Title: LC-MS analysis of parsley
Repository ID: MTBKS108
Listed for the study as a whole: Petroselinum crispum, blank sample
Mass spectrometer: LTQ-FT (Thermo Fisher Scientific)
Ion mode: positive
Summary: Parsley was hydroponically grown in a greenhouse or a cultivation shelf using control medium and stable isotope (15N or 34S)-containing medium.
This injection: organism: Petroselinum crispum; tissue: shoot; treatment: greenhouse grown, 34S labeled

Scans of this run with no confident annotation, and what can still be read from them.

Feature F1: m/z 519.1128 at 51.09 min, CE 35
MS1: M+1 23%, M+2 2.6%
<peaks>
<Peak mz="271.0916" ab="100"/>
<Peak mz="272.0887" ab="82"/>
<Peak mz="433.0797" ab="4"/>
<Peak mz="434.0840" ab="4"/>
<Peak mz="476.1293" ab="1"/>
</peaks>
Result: The ion is C24H23O13+. This scan alone may not settle the call. Much of the strong signal is not assigned to this ion.

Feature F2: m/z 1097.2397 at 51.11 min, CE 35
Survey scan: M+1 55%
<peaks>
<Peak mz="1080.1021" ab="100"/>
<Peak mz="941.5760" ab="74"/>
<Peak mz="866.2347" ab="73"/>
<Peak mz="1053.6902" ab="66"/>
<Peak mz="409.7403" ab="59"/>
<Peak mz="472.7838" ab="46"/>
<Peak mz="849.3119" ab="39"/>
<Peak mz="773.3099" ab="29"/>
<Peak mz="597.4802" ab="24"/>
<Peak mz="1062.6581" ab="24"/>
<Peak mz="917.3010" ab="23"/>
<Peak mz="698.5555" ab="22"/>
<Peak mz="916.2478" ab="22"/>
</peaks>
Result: The ion is C50H49O28+. Another ion of the same compound would help confirm this. Much of the strong signal is not assigned to this ion.

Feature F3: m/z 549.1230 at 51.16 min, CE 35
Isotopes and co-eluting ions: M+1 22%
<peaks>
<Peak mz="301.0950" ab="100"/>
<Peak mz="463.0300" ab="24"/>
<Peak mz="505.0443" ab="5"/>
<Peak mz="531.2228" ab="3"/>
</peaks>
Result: The ion is C25H25O14+. This scan alone may not settle the call. Much of the strong signal is not assigned to this ion.

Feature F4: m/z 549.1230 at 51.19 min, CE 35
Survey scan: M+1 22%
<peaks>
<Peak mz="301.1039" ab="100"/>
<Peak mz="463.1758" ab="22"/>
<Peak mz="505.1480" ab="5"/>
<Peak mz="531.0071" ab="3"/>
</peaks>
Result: The ion is C25H25O14+. This scan alone may not settle the call.

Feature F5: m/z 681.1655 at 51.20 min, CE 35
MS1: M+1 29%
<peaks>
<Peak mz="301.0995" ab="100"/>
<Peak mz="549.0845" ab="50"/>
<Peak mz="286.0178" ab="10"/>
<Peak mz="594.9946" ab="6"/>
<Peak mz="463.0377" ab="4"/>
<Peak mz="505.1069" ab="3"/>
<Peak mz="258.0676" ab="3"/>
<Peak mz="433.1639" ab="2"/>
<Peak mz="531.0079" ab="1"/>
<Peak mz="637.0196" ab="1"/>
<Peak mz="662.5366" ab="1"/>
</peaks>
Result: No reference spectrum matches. Ranked ion formulas (unconfirmed): C24H34N4O17P+ (score 0.10, explains 82%).

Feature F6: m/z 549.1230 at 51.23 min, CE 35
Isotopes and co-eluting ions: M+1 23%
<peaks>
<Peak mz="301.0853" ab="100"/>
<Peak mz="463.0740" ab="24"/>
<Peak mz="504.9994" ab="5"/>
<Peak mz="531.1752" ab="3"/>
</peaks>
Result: [M+H]+ of C25H24O14; a weak lead is Luteolin 4'-methyl ether 7-(6''-malonylglucoside), COc1ccc(-c2cc(=O)c3c(O)cc(OC4OC(COC(=O)CC(=O)O)C(O)C(O)C4O)cc3o2)cc1O or something close to it. This scan alone may not settle the call.
Peak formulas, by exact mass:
  m/z 301.0853 C20H13O3+
Chance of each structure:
  16% Luteolin 4'-methyl ether 7-(6''-malonylglucoside), COc1ccc(-c2cc(=O)c3c(O)cc(OC4OC(COC(=O)CC(=O)O)C(O)C(O)C4O)cc3o2)cc1O as [M+H]+
  5% Chrysoeriol 7-O-(6''-malonyl-glucoside), COc1cc(-c2cc(=O)c3c(O)cc(OC4OC(COC(=O)CC(=O)O)C(O)C(O)C4O)cc3o2)ccc1O as [M+H]+
  4% Peonidin 3-(6''-malonyl-glucoside), COc1cc(-c2[o+]c3cc(O)cc(O)c3cc2OC2OC(COC(=O)CC(=O)O)C(O)C(O)C2O)ccc1O as [M]+
  75% other

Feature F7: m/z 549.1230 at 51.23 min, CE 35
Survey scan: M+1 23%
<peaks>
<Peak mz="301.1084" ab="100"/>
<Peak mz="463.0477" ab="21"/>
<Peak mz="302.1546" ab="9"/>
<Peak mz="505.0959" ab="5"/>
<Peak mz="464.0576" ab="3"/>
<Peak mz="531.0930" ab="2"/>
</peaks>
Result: [M+H]+ of C25H24O14; a weak lead is Luteolin 4'-methyl ether 7-(6''-malonylglucoside), COc1ccc(-c2cc(=O)c3c(O)cc(OC4OC(COC(=O)CC(=O)O)C(O)C(O)C4O)cc3o2)cc1O or something close to it. This scan alone may not settle the call.
Peak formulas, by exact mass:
  m/z 301.1084 C17H17O5+
  m/z 505.0959 C23H21O13+
Chance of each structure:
  16% Luteolin 4'-methyl ether 7-(6''-malonylglucoside), COc1ccc(-c2cc(=O)c3c(O)cc(OC4OC(COC(=O)CC(=O)O)C(O)C(O)C4O)cc3o2)cc1O as [M+H]+
  5% Chrysoeriol 7-O-(6''-malonyl-glucoside), COc1cc(-c2cc(=O)c3c(O)cc(OC4OC(COC(=O)CC(=O)O)C(O)C(O)C4O)cc3o2)ccc1O as [M+H]+
  4% Peonidin 3-(6''-malonyl-glucoside), COc1cc(-c2[o+]c3cc(O)cc(O)c3cc2OC2OC(COC(=O)CC(=O)O)C(O)C(O)C2O)ccc1O as [M]+
  75% other

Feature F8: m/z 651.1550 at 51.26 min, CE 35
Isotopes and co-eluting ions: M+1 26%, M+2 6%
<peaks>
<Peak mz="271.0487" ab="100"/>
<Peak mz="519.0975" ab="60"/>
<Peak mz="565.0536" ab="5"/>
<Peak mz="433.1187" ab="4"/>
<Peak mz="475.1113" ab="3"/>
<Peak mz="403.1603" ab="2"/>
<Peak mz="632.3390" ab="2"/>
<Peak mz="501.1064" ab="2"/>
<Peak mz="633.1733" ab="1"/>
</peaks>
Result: The ion is C29H31O17+. This scan alone may not settle the call. Much of the strong signal is not assigned to this ion.
